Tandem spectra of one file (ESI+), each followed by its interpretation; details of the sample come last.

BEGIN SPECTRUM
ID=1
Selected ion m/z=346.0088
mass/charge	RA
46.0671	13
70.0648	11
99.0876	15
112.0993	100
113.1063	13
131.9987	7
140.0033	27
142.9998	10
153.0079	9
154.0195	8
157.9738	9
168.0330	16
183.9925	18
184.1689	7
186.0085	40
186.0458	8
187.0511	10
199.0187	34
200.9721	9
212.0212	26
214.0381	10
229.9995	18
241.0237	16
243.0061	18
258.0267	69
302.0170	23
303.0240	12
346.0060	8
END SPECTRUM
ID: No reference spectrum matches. No confident formula. Small ions: 113.1063 C6H13N2+, 70.0648 C4H8N+.

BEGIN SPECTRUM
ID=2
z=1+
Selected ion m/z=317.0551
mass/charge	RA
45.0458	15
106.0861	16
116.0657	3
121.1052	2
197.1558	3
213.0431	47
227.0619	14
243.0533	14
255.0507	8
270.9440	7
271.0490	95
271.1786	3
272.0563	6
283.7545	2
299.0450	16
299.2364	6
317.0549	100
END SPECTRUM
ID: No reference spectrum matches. Tentative formulas, best first: C10H13N4O6S+, score 0.18. Precursor loses H2O to 299.0450, CH2O2 to 271.0490. Small ions: 106.0861 C4H12NO2+.

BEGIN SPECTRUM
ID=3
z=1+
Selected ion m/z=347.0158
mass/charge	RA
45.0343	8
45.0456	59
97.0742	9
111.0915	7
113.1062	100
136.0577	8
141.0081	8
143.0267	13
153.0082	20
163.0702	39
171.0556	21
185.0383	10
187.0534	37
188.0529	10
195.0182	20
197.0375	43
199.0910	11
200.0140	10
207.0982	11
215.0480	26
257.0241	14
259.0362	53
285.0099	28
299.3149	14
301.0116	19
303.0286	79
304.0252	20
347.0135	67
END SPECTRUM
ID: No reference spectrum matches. No confident formula. Precursor loses CH2O2 to 301.0116. Small ions: 113.1062 C6H13N2+, 111.0915 C6H11N2+, 45.0343 C2H5O+.

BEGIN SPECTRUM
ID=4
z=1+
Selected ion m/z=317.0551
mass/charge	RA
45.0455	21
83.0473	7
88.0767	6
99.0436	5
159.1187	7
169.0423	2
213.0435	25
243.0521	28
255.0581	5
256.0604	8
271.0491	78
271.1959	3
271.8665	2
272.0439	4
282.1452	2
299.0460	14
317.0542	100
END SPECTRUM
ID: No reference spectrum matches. Tentative formulas, best first: C10H13N4O6S+, score 0.26. Precursor loses H2O to 299.0460, CH2O2 to 271.0491. Small ions: 88.0767 C4H10NO+.

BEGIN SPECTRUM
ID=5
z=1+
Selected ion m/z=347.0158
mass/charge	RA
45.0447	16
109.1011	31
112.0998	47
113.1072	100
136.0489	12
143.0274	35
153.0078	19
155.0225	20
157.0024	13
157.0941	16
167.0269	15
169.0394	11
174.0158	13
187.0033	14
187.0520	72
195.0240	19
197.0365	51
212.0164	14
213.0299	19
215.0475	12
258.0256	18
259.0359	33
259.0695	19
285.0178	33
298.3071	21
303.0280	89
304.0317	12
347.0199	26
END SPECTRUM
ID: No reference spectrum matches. No confident formula. Small ions: 113.1072 C6H13N2+, 109.1011 C8H13+.

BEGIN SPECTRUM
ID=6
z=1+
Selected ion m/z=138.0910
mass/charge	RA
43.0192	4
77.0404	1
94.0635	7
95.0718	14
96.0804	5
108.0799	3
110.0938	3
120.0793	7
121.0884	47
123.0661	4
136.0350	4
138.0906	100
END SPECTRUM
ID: Ion formula C8H12NO+; adduct and structure open. A better scan would help confirm this.
Candidates, with the chance of each: 2,4,6-Trimethylpyridine 1-oxide, Cc1cc(C)[n+]([O-])c(C)c1 as [M+H]+ 15% | 1-hydroxy-3,4,5-trimethylpyridin-1-ium, Cc1c[n+](O)cc(C)c1C as [M]+ 8% | 1-hydroxy-2,3,4-trimethylpyridin-1-ium, Cc1cc[n+](O)c(C)c1C as [M]+ 8% | 1-hydroxy-2,3,6-trimethylpyridin-1-ium, Cc1ccc(C)[n+](O)c1C as [M]+ 8% | 2,4,5-trimethyl-1-oxidopyridin-1-ium, Cc1cc(C)[n+]([O-])cc1C as [M+H]+ 4% | none of these 57%
Annotated peaks: m/z 96.0804 C6H10N+ (loss of C2H2O) | m/z 108.0799 C7H10N+ (loss of CH2O) | m/z 121.0884 C8H11N+• | m/z 138.0906 C8H12NO+ (precursor)

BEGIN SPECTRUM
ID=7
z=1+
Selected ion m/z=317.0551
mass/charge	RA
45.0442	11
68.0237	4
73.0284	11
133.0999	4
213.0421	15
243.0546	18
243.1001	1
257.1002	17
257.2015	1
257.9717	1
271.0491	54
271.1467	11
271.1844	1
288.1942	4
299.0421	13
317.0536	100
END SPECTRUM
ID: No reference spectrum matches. No confident formula. Precursor loses CH2O2 to 271.0491, C2H2O3 to 243.0546. Small ions: 73.0284 C3H5O2+, 68.0237 C2H2N3+.

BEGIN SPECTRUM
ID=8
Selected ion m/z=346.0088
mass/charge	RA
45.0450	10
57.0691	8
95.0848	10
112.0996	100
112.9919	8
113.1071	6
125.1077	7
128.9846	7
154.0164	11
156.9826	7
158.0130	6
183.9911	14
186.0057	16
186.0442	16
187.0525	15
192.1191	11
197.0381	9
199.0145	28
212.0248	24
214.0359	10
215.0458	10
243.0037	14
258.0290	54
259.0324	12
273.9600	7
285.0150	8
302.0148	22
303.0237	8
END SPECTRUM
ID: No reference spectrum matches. No confident formula. Small ions: 125.1077 C7H13N2+, 113.1071 C6H13N2+, 95.0848 C7H11+, 57.0691 C4H9+.

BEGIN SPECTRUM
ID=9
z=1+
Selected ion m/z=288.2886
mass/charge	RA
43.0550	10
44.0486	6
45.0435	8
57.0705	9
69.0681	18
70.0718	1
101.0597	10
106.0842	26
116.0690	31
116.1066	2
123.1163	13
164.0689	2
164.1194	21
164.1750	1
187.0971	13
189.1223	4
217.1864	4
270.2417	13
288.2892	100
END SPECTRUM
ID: Best ion formula, uncertain: C17H38NO2+.

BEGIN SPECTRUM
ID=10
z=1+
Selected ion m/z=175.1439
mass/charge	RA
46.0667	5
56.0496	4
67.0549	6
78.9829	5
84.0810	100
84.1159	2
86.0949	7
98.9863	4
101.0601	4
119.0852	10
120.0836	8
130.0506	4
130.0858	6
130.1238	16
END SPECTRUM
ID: Best ion formula, uncertain: C8H19N2O2+. The call may need more than this one scan.
Annotated peaks: m/z 67.0549 C5H7+ (loss of C3H12N2O2) | m/z 84.0810 C5H10N+ (loss of C3H9NO2) | m/z 101.0601 C5H9O2+ (loss of C3H10N2) | m/z 130.0858 C6H12NO2+ (loss of C2H7N)

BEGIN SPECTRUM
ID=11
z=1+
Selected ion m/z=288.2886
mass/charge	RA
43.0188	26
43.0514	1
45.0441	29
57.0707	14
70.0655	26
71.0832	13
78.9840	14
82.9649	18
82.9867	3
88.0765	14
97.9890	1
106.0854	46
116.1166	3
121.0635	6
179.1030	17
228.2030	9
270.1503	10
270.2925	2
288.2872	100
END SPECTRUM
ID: Ion formula C17H38NO2+; adduct and structure open.
Candidates for C17H34O2 [M+NH4]+, with the chance of each: Methyl hexadecanoate, CCCCCCCCCCCCCCCC(=O)OC 30% | FA 17:0, CCCCCCCCCCCCCCCCC(=O)O 5% | none of these 65%
Annotated peaks: m/z 43.0188 C2H3O+ | m/z 57.0707 C4H9+ | m/z 70.0655 C4H8N+ | m/z 88.0765 C4H10NO+ | m/z 106.0854 C4H12NO2+ (loss of C13H26) | m/z 288.2872 C17H38NO2+ (precursor)

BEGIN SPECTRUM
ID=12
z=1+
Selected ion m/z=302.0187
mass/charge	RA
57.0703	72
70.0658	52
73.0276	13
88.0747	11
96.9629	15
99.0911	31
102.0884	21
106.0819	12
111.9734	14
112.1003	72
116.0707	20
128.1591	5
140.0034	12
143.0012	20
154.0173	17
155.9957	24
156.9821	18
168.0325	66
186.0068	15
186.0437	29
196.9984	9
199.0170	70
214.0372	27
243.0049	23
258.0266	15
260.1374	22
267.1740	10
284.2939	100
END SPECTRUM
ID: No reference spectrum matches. No confident formula. Small ions: 116.0707 C5H10NO2+, 99.0911 C5H11N2+, 88.0747 C4H10NO+, 73.0276 C3H5O2+, 70.0658 C4H8N+, 57.0703 C4H9+. Often a marker: 70.0658 (proline immonium); isomers are possible.

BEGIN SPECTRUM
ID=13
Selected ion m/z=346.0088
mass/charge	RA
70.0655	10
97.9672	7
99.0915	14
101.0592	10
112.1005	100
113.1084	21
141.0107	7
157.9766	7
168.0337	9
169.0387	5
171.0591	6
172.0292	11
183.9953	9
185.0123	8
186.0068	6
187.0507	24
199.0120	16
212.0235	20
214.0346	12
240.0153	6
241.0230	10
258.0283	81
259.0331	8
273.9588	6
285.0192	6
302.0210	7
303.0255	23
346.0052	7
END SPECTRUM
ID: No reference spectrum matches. No confident formula. Small ions: 99.0915 C5H11N2+, 70.0655 C4H8N+.

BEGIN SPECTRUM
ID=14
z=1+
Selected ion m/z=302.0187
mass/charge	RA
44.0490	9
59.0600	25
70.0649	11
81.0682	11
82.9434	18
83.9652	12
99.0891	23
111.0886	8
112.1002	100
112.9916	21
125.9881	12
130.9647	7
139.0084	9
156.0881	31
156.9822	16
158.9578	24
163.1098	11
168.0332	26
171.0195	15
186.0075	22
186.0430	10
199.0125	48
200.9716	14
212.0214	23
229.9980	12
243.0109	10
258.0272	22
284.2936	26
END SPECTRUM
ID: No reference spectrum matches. No confident formula. Precursor loses C6H8O6 to 125.9881. Small ions: 70.0649 C4H8N+, 59.0600 C2H7N2+, 44.0490 C2H6N+.

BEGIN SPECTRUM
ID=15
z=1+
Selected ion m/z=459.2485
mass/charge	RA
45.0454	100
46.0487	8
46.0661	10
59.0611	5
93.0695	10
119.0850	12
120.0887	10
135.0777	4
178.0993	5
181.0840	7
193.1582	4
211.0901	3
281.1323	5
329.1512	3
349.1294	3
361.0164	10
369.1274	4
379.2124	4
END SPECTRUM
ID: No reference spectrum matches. No confident formula. Small ions: 119.0850 C9H11+, 93.0695 C7H9+, 46.0661 C2H8N+.

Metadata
Species: Homo sapiens
Mass spectrometer: 6545 Q-TOF LC/MS
Study: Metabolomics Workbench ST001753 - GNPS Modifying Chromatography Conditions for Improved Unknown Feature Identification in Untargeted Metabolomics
Tags: GNPS
MassIVE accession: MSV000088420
